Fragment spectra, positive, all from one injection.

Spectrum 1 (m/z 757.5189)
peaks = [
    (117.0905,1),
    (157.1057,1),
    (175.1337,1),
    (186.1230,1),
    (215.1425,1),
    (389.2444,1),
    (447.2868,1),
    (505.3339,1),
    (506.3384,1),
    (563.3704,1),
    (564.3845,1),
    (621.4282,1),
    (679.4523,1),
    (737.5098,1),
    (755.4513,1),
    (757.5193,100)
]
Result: Tentative composition C42H75N2NaO6P+. Another ion of the same compound would help confirm this. Elutes at 562 s.

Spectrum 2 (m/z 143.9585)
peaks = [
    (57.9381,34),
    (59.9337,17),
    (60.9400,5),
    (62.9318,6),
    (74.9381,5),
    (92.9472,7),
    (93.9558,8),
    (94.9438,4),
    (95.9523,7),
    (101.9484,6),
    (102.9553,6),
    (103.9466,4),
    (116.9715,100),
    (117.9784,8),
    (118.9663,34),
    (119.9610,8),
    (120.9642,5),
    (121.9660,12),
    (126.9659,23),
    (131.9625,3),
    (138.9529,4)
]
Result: Reads as inorganic or metal-containing ion. Estimated probability 0.80. Elutes at 733 s.

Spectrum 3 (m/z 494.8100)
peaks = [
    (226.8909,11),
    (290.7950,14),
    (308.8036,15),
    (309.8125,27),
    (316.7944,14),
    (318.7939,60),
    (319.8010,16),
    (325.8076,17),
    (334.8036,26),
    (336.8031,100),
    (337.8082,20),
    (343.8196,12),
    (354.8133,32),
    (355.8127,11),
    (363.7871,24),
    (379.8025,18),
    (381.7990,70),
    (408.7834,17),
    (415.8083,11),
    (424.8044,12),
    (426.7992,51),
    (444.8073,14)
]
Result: Reads as inorganic or metal-containing ion. Estimated probability 0.80. Elutes at 725 s.

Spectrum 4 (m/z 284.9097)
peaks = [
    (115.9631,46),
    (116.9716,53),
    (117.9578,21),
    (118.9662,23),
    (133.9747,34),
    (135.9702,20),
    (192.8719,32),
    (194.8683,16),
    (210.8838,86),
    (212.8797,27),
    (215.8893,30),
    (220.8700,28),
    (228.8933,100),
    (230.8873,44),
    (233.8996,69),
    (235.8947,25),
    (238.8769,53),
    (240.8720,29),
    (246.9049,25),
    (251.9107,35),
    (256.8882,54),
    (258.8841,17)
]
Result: Reads as inorganic or metal-containing ion. Estimated probability 0.80. Elutes at 705 s.

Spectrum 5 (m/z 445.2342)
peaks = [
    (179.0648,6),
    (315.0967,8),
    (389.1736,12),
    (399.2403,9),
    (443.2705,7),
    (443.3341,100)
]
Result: Tentative composition C20H39NaO7P+. Another ion of the same compound would help confirm this. Much of the strong signal is not assigned to this ion. Elutes at 697 s.

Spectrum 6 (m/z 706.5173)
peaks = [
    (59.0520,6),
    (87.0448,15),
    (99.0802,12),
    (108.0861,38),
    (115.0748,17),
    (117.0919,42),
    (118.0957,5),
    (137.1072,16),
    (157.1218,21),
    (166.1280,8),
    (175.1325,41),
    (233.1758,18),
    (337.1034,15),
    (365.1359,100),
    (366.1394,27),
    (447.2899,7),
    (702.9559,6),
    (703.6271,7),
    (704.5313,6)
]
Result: Tentative composition C41H73NO6P+. Another ion of the same compound would help confirm this. Elutes at 550 s.

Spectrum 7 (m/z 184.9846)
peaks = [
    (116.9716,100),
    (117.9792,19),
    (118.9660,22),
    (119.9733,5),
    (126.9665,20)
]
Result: Reads as inorganic or metal-containing ion. Estimated probability 0.80. Elutes at 677 s.

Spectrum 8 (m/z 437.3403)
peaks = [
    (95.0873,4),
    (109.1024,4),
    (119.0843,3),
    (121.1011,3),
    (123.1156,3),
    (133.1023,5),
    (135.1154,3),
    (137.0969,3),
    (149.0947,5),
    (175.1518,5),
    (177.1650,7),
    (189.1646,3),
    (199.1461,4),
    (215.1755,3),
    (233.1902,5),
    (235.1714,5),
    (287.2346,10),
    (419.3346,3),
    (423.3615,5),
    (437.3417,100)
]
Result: Composition C30H45O2+; not identified further. A better scan would help confirm this. Estimated probability 0.96. Elutes at 534 s.
Candidates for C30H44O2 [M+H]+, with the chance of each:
  CC1CCC2(C)CCC3(C)C(=CC(=O)C4C5(C)C=CC(=O)C(C)(C)C5CCC43C)C2C1C (in silico) 0.05
  CC1(C)CCC2(C)CCC3(C)C(C(=O)C=C4C5(C)C=CC(=O)C(C)(C)C5CCC43C)C2C1 0.05
  CC1(C)CCC2(C)CCC3(C)C(=CC(=O)C4C5(C)C=CC(=O)C(C)(C)C5CCC43C)C2C1 (in silico) 0.03
  other 0.87
Peaks:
  95.0873: C7H11+
  109.1024: C8H13+
  119.0843: C9H11+
  121.1011: C9H13+
  123.1156: C9H15+
  133.1023: C10H13+
  135.1154: C10H15+
  137.0969: C9H13O+
  149.0947: C10H13O+
  177.1650: C13H21+
  189.1646: C14H21+
  233.1902: C16H25O+
  235.1714: C15H23O2+
  287.2346: C20H31O+ (C10H14O lost)
  419.3346: C30H43O+ (H2O lost)
  437.3417: C30H45O2+ precursor

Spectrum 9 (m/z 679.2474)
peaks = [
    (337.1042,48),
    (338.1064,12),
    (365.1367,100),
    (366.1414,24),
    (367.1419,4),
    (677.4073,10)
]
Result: Tentative formulas, best first: C29H43O18+ 0.22. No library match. Elutes at 715 s.

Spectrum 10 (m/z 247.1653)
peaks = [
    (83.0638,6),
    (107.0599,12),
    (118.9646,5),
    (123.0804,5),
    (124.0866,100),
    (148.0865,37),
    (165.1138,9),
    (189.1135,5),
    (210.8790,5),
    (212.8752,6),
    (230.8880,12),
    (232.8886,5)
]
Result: Tentative composition C12H19N6+. Estimated probability 0.74. Elutes at 732 s.
Peaks:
  107.0599: C6H7N2+ (C6H12N4 lost)
  124.0866: C6H10N3+ (C6H9N3 lost)
  148.0865: C8H10N3+ (C4H9N3 lost)
  165.1138: C8H13N4+ (C4H6N2 lost)
  189.1135: C10H13N4+ (C2H6N2 lost)

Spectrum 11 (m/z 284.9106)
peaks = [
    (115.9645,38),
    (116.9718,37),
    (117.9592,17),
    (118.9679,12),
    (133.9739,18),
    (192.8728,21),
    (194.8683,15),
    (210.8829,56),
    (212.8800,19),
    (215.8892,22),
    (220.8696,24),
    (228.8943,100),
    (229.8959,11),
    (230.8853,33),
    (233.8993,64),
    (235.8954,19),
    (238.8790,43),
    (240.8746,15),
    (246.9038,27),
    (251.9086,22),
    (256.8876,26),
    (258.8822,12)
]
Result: Reads as inorganic or metal-containing ion. Estimated probability 0.80. Elutes at 643 s.

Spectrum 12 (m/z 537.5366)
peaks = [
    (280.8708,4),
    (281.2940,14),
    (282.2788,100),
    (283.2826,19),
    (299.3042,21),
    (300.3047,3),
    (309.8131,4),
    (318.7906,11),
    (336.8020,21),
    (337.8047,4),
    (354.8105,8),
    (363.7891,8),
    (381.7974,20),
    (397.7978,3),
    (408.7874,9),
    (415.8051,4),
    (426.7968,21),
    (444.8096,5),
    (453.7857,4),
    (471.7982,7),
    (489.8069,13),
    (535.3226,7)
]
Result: Tentatively N-[2-(hexadecanoylamino)ethyl]hexadecanamide, CCCCCCCCCCCCCCCC(=O)NCCNC(=O)CCCCCCCCCCCCCCC or a related isomer (C34H68N2O2, [M+H]+). Estimated probability 0.65. Elutes at 677 s.
Candidates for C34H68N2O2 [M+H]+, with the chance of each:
  N-[2-(hexadecanoylamino)ethyl]hexadecanamide, CCCCCCCCCCCCCCCC(=O)NCCNC(=O)CCCCCCCCCCCCCCC 0.65
  other 0.35
Peaks:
  281.2940: C18H37N2+
  282.2788: C18H36NO+
  299.3042: C18H39N2O+

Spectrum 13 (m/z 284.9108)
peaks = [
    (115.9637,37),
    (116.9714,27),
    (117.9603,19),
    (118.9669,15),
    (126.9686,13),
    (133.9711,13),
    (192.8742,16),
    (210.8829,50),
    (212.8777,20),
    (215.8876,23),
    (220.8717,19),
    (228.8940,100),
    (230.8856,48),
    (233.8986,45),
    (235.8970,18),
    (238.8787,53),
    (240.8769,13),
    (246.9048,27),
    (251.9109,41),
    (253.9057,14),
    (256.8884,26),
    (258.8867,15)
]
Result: Reads as inorganic or metal-containing ion. Estimated probability 0.80. Elutes at 610 s.

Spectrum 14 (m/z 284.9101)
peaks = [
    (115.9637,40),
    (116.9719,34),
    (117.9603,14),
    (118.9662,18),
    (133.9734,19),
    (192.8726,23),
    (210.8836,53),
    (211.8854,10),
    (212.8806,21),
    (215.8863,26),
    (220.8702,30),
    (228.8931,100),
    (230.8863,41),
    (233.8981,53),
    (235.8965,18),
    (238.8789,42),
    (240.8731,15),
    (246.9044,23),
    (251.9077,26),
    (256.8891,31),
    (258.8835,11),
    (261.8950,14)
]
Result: Reads as inorganic or metal-containing ion. Estimated probability 0.80. Elutes at 674 s.

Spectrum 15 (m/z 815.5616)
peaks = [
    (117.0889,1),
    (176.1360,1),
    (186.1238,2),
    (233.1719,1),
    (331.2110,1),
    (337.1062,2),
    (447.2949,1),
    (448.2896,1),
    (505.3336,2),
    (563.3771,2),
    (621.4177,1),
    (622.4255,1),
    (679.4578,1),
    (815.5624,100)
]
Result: Tentative composition C46H81NaO8P+. Another ion of the same compound would help confirm this. Estimated probability 0.72. Elutes at 591 s.

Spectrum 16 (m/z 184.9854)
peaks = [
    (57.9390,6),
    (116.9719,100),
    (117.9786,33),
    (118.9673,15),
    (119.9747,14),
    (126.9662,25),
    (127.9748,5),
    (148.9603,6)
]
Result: Reads as inorganic or metal-containing ion. Estimated probability 0.80. Elutes at 712 s.

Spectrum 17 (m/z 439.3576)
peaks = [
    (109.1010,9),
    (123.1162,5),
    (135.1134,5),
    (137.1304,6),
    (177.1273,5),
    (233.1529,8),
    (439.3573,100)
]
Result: Tentative composition C30H47O2+. Estimated probability 0.74. Elutes at 546 s.
Candidates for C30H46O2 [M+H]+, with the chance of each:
  CC1(C)CCC2(C)CC=C3C4(C)CCC5C(C)(C)C(=O)CCC5(C)C4C4OC4C3(C)C2C1 0.19
  CC(C)=CCCC(C)=CCCC(C)=CCCC=C(C)CCC=C(C)CCC1=C(C)C(=O)O1 0.03
  other 0.78
Peaks:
  109.1010: C8H13+
  123.1162: C9H15+
  177.1273: C12H17O+
  233.1529: C15H21O2+
  439.3573: C30H47O2+ precursor

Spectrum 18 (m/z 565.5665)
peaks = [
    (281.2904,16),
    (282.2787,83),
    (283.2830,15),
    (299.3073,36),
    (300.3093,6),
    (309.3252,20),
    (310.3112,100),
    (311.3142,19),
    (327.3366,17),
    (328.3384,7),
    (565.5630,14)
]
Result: [M+H]+ of C36H72N2O2; probably N-[2-(hexadecanoylamino)ethyl]octadecanamide, CCCCCCCCCCCCCCCCCC(=O)NCCNC(=O)CCCCCCCCCCCCCCC or a near isomer. Class: Fatty Acyls. Estimated probability 0.73. Elutes at 559 s.
Candidates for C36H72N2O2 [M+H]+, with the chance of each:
  N-[2-(hexadecanoylamino)ethyl]octadecanamide, CCCCCCCCCCCCCCCCCC(=O)NCCNC(=O)CCCCCCCCCCCCCCC 0.73
  other 0.27
Peaks:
  282.2787: C18H36NO+
  299.3073: C18H39N2O+
  309.3252: C20H41N2+
  310.3112: C20H40NO+
  327.3366: C20H43N2O+
  565.5630: C36H73N2O2+ precursor

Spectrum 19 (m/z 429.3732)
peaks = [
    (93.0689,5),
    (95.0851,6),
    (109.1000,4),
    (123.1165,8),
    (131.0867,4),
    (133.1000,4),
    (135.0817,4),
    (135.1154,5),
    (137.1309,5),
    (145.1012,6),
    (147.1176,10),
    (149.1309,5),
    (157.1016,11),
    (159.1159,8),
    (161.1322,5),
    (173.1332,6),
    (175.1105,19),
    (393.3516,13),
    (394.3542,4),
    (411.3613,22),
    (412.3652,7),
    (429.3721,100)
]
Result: Tentatively CCC(CCC(C)C1CCC2C3C(=O)C=C4CC(O)CCC4(C)C3CCC12C)C(C)C or a related isomer (C29H48O2, [M+H]+). Estimated probability 0.50. Elutes at 564 s.
Candidates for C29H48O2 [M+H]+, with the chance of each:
  CCC(CCC(C)C1CCC2C3C(=O)C=C4CC(O)CCC4(C)C3CCC12C)C(C)C 0.24
  6alpha-hydroxystigmast-4-en-3-one, CCC(CCC(C)C1CCC2C3CC(O)C4=CC(=O)CCC4(C)C3CCC12C)C(C)C 0.10
  CCC(CCC(C)C1CCC2C3C(C=O)=C4CC(O)CCC4(C)C3CCC12C)C(C)C 0.05
  other 0.61
Peaks:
  93.0689: C7H9+
  95.0851: C7H11+
  109.1000: C8H13+
  123.1165: C9H15+
  131.0867: C10H11+
  133.1000: C10H13+
  135.0817: C9H11O+
  135.1154: C10H15+
  137.1309: C10H17+
  145.1012: C11H13+
  147.1176: C11H15+
  149.1309: C11H17+
  157.1016: C12H13+
  159.1159: C12H15+
  161.1322: C12H17+
  173.1332: C13H17+
  175.1105: C12H15O+
  393.3516: C29H45+ (2 H2O lost)
  411.3613: C29H47O+ (H2O lost)
  429.3721: C29H49O2+ precursor

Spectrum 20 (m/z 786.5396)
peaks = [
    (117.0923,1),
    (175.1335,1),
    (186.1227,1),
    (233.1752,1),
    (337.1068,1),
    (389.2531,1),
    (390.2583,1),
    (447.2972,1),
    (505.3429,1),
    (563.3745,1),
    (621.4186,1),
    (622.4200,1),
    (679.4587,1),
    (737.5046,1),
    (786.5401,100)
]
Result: Tentative composition C44H78NNaO7P+. Another ion of the same compound would help confirm this. Elutes at 574 s.

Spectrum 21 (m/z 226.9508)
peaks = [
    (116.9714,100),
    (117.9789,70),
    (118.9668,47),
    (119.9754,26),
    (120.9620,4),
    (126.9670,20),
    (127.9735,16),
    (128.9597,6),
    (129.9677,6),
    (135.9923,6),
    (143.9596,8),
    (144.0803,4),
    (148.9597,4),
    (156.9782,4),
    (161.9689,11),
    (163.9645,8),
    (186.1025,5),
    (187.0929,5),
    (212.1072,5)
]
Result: Reads as inorganic or metal-containing ion. Estimated probability 0.80. Elutes at 731 s.

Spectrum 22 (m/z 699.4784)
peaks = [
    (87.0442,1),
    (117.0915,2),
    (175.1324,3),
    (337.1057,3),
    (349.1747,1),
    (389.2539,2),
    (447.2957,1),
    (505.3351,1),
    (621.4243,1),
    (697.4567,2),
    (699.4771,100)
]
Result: Tentative composition C38H69NO8P+. The selected precursor is its M+1 isotope peak. Estimated probability 0.52. Elutes at 538 s.

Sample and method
Sample origin: Homo sapiens
Instrument: maXis
Preparation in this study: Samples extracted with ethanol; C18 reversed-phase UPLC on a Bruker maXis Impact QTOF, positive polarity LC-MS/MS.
Sample: method: C18 RP-UPLC maXis Impact positive mode; clinical group: healthy late preterm infant; material: skin swab
